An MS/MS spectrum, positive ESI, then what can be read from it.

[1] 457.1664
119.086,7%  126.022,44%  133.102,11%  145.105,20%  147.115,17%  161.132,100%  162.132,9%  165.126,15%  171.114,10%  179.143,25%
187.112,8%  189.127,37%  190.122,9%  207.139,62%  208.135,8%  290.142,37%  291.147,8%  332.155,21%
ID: By mass alone: 161.132 C12H17+, 133.102 C10H13+, 119.086 C9H11+. Eluted at 171 s.

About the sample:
Source given for the study: animalia
Acquired on: maXis
Preparation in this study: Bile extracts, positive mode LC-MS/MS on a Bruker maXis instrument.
Material: bile
Method: positive mode LC-MS/MS, maXis
Data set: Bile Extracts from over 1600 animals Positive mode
